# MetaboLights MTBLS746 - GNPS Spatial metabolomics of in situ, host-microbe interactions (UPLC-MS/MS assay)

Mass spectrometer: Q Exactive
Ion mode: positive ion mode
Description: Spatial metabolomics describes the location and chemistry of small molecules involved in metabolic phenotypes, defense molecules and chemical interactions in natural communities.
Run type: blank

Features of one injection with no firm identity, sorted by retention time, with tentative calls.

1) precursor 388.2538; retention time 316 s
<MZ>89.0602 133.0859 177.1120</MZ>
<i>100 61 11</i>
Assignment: Likely Octaethylene glycol, OCCOCCOCCOCCOCCOCCOCCOCCO (C16H34O9, [M+NH4]+). Class: Organooxygen compounds. Estimated probability 0.71.
Peak assignments: 177.1120 C8H17O4+; 133.0859 C6H13O3+; 89.0602 C4H9O2+
Candidates for C16H34O9 [M+NH4]+, with the chance of each: Octaethylene glycol, OCCOCCOCCOCCOCCOCCOCCOCCO, p=0.71; none of these, p=0.29

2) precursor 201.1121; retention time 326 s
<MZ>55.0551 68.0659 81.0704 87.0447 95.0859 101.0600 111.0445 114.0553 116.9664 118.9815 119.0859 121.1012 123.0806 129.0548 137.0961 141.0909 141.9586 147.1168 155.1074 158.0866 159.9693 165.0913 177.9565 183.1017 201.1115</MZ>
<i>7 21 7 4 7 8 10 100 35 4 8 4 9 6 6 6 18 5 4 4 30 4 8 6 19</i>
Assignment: Tentative composition C10H17O4+. This ion alone may not settle the call. Much of the strong signal is not assigned to this ion.

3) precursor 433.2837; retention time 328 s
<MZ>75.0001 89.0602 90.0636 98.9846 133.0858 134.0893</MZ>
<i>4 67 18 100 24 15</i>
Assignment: Ion formula C18H42NO10+; adduct and structure open. What was isolated is the M+1 isotope of that ion.
